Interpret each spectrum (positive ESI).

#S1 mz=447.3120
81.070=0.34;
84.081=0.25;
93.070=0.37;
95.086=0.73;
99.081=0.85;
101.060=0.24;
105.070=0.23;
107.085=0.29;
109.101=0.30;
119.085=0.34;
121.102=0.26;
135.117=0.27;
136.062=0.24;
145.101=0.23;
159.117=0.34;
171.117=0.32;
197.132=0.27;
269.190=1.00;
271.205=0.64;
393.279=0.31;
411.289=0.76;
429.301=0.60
Neutral losses: H2O to 429.301. Small ions: 171.117 C13H15+, 159.117 C12H15+, 145.101 C11H13+, 135.117 C10H15+, 121.102 C9H13+, 119.085 C9H11+, 109.101 C8H13+, 107.085 C8H11+, 105.070 C8H9+, 101.060 C5H9O2+, 99.081 C6H11O+, 95.086 C7H11+, 93.070 C7H9+, 84.081 C5H10N+, 81.070 C6H9+. tR 254 s.

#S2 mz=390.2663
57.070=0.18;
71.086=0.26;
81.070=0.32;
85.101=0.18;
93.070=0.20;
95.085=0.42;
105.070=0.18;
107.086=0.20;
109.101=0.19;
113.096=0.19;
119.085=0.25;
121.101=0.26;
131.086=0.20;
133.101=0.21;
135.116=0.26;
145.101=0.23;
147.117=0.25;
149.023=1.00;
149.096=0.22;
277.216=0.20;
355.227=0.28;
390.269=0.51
Candidate ion formulas, none certain: C20H40NO4S+ (95% of fragment height). The first would be C20H39NO4S as [M+H]+. If C20H40NO4S+: fragments: 277.216 C18H29O2+, 149.096 C10H13O+, 147.117 C11H15+, 145.101 C11H13+, 135.116 C10H15+, 133.101 C10H13+, 131.086 C10H11+, 121.101 C9H13+, 119.085 C9H11+, 113.096 C7H13O+, 109.101 C8H13+, 107.086 C8H11+, 105.070 C8H9+, 95.085 C7H11+, 93.070 C7H9+, 85.101 C6H13+, 81.070 C6H9+, 71.086 C5H11+, 57.070 C4H9+. tR 255 s.

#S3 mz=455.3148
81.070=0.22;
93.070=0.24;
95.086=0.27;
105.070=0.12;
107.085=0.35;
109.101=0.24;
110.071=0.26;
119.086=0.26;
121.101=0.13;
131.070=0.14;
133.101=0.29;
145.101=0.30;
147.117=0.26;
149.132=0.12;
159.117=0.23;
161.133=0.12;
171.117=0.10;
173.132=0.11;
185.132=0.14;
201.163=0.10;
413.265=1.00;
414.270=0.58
Composition C29H43O4+; not identified further. This scan alone may not settle the call. (p = 0.98). tR 257 s.
Peaks:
- m/z 81.070 C6H9+
- m/z 93.070 C7H9+
- m/z 95.086 C7H11+
- m/z 105.070 C8H9+
- m/z 107.085 C8H11+
- m/z 109.101 C8H13+
- m/z 119.086 C9H11+
- m/z 121.101 C9H13+
- m/z 131.070 C6H11O3+
- m/z 133.101 C10H13+
- m/z 145.101 C11H13+
- m/z 147.117 C11H15+
- m/z 149.132 C11H17+
- m/z 159.117 C12H15+
- m/z 161.133 C12H17+
- m/z 171.117 C13H15+
- m/z 173.132 C13H17+
- m/z 185.132 C14H17+

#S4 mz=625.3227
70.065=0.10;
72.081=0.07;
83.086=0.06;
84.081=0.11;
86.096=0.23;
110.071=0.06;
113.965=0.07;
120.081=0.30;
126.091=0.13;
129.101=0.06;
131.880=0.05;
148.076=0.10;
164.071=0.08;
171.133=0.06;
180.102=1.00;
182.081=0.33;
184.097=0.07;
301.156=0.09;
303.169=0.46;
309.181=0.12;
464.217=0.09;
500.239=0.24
Ion C33H45N4O8+, likely [M+H]+ of C33H44N4O8; structure open. This scan alone may not settle the call. (p = 0.83). tR 257 s.
Peaks:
- m/z 70.065 C4H8N+
- m/z 72.081 C4H10N+
- m/z 83.086 C6H11+
- m/z 84.081 C5H10N+
- m/z 86.096 C5H12N+
- m/z 110.071 C5H8N3+
- m/z 120.081 C8H10N+
- m/z 126.091 C7H12NO+
- m/z 129.101 C6H13N2O+
- m/z 148.076 C9H10NO+
- m/z 164.071 C9H10NO2+
- m/z 180.102 C10H14NO2+
- m/z 182.081 C9H12NO3+
- m/z 184.097 C9H14NO3+
- m/z 301.156 C17H21N2O3+
- m/z 303.169 C17H23N2O3+
- m/z 309.181 C16H25N2O4+
- m/z 464.217 C26H30N3O5+
- m/z 500.239 C26H34N3O7+

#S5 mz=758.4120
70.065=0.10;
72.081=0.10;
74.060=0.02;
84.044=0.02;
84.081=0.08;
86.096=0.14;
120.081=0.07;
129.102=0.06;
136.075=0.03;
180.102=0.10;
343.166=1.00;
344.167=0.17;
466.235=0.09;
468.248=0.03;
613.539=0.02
Small ions: 120.081 C8H10N+, 86.096 C5H12N+, 84.081 C5H10N+, 72.081 C4H10N+, 70.065 C4H8N+. tR 264 s.

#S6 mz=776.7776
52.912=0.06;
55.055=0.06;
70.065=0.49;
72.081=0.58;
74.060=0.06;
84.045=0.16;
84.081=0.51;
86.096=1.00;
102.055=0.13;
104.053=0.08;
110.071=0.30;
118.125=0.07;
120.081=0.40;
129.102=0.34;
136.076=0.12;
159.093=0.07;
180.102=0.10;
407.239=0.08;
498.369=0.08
Small ions: 136.076 C8H10NO+, 129.102 C6H13N2O+, 120.081 C8H10N+, 110.071 C5H8N3+, 102.055 C4H8NO2+, 86.096 C5H12N+, 84.081 C5H10N+, 84.045 C4H6NO+, 74.060 C3H8NO+, 72.081 C4H10N+, 70.065 C4H8N+, 55.055 C4H7+. tR 266 s.

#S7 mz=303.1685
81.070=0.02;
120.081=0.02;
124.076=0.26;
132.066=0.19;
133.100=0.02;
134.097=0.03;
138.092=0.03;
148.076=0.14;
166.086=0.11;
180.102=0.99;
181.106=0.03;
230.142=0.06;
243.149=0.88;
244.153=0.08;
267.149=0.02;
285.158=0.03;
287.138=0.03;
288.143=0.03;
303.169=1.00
Ion C17H23N2O3+, likely [M+H]+ of C17H22N2O3; structure open. Likely class: Tetrapyrroles and derivatives. (p = 0.89). tR 269 s.
Ranked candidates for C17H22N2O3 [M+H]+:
- CCC1=C(C)C(=O)NC1=Cc1[nH]c(C)c(CCC(=O)O)c1C 17%
- CCC1=C(C)C(=O)NC1=Cc1[nH]c(C)c(CC(=O)OC)c1C 4%
- C=CC1=C(C)C(Cc2[nH]cc(CCC(=O)OC)c2C)NC1=O 4%
- other 75%
Peaks:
- m/z 124.076 C7H10NO+
- m/z 132.066 C5H10NO3+
- m/z 148.076 C9H10NO+
- m/z 166.086 C9H12NO2+
- m/z 180.102 C10H14NO2+
- m/z 243.149 C15H19N2O+ (C2H4O2 lost)
- m/z 303.169 precursor

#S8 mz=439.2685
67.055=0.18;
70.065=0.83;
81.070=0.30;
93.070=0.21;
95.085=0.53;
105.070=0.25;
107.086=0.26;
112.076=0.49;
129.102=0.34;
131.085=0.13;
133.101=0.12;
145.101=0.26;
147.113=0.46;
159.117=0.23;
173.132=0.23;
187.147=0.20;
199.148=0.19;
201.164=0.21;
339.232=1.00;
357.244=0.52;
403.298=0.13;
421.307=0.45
Small ions: 173.132 C13H17+, 159.117 C12H15+, 147.113 C6H15N2O2+, 145.101 C11H13+, 133.101 C10H13+, 131.085 C10H11+, 112.076 C6H10NO+, 107.086 C8H11+, 105.070 C8H9+, 95.085 C7H11+, 93.070 C7H9+, 81.070 C6H9+, 70.065 C4H8N+, 67.055 C5H7+. tR 271 s.

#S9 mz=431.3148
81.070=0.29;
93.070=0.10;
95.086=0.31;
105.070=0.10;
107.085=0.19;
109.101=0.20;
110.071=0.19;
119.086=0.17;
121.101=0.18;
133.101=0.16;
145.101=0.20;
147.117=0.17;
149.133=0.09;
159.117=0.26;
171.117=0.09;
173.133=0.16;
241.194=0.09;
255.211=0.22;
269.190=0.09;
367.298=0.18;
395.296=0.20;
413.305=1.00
Likely CC(CCCC(CO)C(=O)O)C1CCC2C3C(O)CC4CC(O)CCC4(C)C3CC(O)C12C or a close isomer (C27H46O6, [M+H-2H2O]+). Likely class: Steroids and steroid derivatives. (p = 0.87). tR 275 s.
Ranked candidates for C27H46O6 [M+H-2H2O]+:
- CC(CCCC(CO)C(=O)O)C1CCC2C3C(O)CC4CC(O)CCC4(C)C3CC(O)C12C 31%
- CC(CCC(O)C(C)C(=O)O)C1CCC2C3C(O)CC4CC(O)CCC4(C)C3CC(O)C12C 7%
- CC(CC(O)CC(C)C1CCC2C3C(O)CC4CC(O)CCC4(C)C3CC(O)C12C)C(=O)O 4%
- other 58%
Peaks:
- m/z 81.070 C6H9+
- m/z 93.070 C7H9+
- m/z 95.086 C7H11+
- m/z 105.070 C8H9+
- m/z 107.085 C8H11+
- m/z 109.101 C8H13+
- m/z 119.086 C9H11+
- m/z 121.101 C9H13+
- m/z 133.101 C10H13+
- m/z 145.101 C11H13+
- m/z 147.117 C11H15+
- m/z 149.133 C11H17+
- m/z 159.117 C12H15+
- m/z 171.117 C13H15+
- m/z 173.133 C13H17+
- m/z 241.194 C18H25+
- m/z 255.211 C19H27+
- m/z 269.190 C19H25O+
- m/z 395.296 C27H39O2+ (2 H2O lost)
- m/z 413.305 C27H41O3+ (H2O lost)

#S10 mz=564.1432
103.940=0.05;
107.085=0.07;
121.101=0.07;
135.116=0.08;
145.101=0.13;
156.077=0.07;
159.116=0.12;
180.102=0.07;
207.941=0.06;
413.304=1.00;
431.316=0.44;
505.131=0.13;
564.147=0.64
Small ions: 156.077 C6H10N3O2+, 145.101 C11H13+, 135.116 C10H15+, 121.101 C9H13+, 107.085 C8H11+. tR 283 s.

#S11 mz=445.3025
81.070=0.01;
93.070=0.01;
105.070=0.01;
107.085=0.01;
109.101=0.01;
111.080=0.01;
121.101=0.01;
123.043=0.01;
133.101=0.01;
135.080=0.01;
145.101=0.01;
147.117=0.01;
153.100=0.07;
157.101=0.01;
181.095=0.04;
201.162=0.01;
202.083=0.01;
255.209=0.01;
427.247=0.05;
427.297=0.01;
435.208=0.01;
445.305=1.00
Small ions: 157.101 C12H13+, 147.117 C11H15+, 145.101 C11H13+, 133.101 C10H13+, 121.101 C9H13+, 111.080 C7H11O+, 109.101 C8H13+, 107.085 C8H11+, 105.070 C8H9+, 93.070 C7H9+, 81.070 C6H9+. tR 291 s.

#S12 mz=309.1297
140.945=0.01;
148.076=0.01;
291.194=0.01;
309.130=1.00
Tentative composition C14H22NaO6+. Another ion of the same compound would help confirm this. tR 291 s.

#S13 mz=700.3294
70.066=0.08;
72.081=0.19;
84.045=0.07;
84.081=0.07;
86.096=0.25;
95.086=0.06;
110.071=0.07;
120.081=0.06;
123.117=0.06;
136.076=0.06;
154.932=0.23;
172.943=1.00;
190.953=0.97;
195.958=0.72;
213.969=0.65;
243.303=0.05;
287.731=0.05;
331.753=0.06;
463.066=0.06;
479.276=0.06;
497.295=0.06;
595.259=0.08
Small ions: 136.076 C8H10NO+, 123.117 C9H15+, 120.081 C8H10N+, 110.071 C5H8N3+, 95.086 C7H11+, 86.096 C5H12N+, 84.081 C5H10N+, 84.045 C4H6NO+, 72.081 C4H10N+, 70.066 C4H8N+. tR 292 s.

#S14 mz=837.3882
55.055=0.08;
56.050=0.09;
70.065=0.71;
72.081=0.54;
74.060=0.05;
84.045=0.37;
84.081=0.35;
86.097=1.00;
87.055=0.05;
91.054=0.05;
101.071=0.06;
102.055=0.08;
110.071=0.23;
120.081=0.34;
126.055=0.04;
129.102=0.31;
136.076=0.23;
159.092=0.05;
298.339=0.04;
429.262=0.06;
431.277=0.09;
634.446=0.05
Small ions: 136.076 C8H10NO+, 129.102 C6H13N2O+, 120.081 C8H10N+, 110.071 C5H8N3+, 102.055 C4H8NO2+, 101.071 C4H9N2O+, 91.054 C7H7+, 86.097 C5H12N+, 84.081 C5H10N+, 84.045 C4H6NO+, 74.060 C3H8NO+, 72.081 C4H10N+, 70.065 C4H8N+, 56.050 C3H6N+, 55.055 C4H7+. tR 295 s.

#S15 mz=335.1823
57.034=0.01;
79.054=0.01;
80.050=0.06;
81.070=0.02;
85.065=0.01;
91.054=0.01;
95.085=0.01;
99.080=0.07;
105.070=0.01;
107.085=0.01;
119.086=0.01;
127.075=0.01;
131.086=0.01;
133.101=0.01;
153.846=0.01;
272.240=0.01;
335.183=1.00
Ion C17H28NaO5+, likely [M+Na]+ of C17H28O5; structure open. Another ion of the same compound would help confirm this. (p = 0.87). tR 300 s.
Peaks:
- m/z 57.034 C3H5O+
- m/z 79.054 C6H7+
- m/z 81.070 C6H9+
- m/z 85.065 C5H9O+
- m/z 91.054 C7H7+
- m/z 95.085 C7H11+
- m/z 99.080 C6H11O+
- m/z 105.070 C8H9+
- m/z 107.085 C8H11+
- m/z 119.086 C9H11+
- m/z 127.075 C7H11O2+
- m/z 131.086 C10H11+
- m/z 133.101 C10H13+
- m/z 335.183 precursor

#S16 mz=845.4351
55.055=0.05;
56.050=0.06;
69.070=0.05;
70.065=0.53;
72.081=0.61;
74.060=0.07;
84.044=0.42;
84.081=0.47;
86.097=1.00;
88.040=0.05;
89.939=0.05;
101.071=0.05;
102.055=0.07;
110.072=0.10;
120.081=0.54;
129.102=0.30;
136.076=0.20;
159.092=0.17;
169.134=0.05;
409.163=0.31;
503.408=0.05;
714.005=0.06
Small ions: 159.092 C10H11N2+, 136.076 C8H10NO+, 120.081 C8H10N+, 102.055 C4H8NO2+, 101.071 C4H9N2O+, 88.040 C3H6NO2+, 86.097 C5H12N+, 84.081 C5H10N+, 84.044 C4H6NO+, 74.060 C3H8NO+, 72.081 C4H10N+, 70.065 C4H8N+, 56.050 C3H6N+. tR 303 s.

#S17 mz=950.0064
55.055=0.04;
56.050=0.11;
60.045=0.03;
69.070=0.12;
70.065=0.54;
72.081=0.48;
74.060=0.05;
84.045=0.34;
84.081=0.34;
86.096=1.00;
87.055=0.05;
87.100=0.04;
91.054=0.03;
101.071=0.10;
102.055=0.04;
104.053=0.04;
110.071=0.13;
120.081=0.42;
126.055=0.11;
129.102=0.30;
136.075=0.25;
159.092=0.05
Small ions: 159.092 C10H11N2+, 129.102 C6H13N2O+, 126.055 C6H8NO2+, 120.081 C8H10N+, 110.071 C5H8N3+, 101.071 C4H9N2O+, 86.096 C5H12N+, 84.081 C5H10N+, 84.045 C4H6NO+, 72.081 C4H10N+, 70.065 C4H8N+, 69.070 C5H9+, 56.050 C3H6N+. tR 305 s.

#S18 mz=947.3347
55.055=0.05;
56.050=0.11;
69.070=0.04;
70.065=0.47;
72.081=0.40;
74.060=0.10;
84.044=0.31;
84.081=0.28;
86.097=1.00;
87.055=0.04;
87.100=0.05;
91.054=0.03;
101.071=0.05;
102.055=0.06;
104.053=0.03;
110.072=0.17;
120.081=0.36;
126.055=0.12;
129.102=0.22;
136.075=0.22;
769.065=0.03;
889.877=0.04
Small ions: 126.055 C6H8NO2+, 120.081 C8H10N+, 102.055 C4H8NO2+, 101.071 C4H9N2O+, 86.097 C5H12N+, 84.081 C5H10N+, 84.044 C4H6NO+, 74.060 C3H8NO+, 72.081 C4H10N+, 70.065 C4H8N+, 56.050 C3H6N+, 55.055 C4H7+. tR 306 s.

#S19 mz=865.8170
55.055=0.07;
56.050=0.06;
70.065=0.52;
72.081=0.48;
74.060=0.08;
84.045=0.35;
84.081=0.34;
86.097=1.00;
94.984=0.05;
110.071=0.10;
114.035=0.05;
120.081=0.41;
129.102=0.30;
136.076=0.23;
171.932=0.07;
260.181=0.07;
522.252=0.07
Small ions: 136.076 C8H10NO+, 129.102 C6H13N2O+, 120.081 C8H10N+, 110.071 C5H8N3+, 86.097 C5H12N+, 84.081 C5H10N+, 84.045 C4H6NO+, 74.060 C3H8NO+, 72.081 C4H10N+, 70.065 C4H8N+, 56.050 C3H6N+, 55.055 C4H7+. tR 315 s.

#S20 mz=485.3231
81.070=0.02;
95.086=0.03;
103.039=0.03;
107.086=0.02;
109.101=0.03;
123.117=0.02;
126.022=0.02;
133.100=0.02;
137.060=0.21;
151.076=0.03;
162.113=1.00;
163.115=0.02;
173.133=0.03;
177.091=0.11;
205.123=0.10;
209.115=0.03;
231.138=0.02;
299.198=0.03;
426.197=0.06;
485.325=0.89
Tentative composition C28H46NaO5+. Another ion of the same compound would help confirm this. tR 317 s.

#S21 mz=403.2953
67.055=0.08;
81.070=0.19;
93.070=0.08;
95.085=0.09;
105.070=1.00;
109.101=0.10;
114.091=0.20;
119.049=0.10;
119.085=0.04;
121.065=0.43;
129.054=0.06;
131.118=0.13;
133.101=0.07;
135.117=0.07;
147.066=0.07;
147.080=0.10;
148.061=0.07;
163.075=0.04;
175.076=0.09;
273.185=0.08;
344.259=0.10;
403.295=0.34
Tentative composition C24H39N2O3+. Another ion of the same compound would help confirm this. (p = 0.81). tR 320 s.
Peaks:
- m/z 67.055 C5H7+
- m/z 81.070 C6H9+
- m/z 93.070 C7H9+
- m/z 95.085 C7H11+
- m/z 105.070 C8H9+
- m/z 109.101 C8H13+
- m/z 114.091 C6H12NO+
- m/z 119.049 C8H7O+
- m/z 119.085 C9H11+
- m/z 121.065 C8H9O+
- m/z 129.054 C6H9O3+
- m/z 131.118 C6H15N2O+
- m/z 133.101 C10H13+
- m/z 135.117 C10H15+
- m/z 147.080 C10H11O+
- m/z 163.075 C10H11O2+
- m/z 175.076 C11H11O2+
- m/z 273.185 C18H25O2+
- m/z 344.259 C22H34NO2+ (C2H5NO lost)
- m/z 403.295 precursor

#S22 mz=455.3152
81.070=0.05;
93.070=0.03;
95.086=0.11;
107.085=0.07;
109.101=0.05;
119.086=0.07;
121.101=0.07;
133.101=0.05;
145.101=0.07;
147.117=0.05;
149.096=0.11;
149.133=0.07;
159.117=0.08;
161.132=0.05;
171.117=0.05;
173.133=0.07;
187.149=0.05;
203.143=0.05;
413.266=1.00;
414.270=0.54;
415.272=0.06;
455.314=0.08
Composition C29H43O4+; not identified further. This scan alone may not settle the call. tR 322 s.
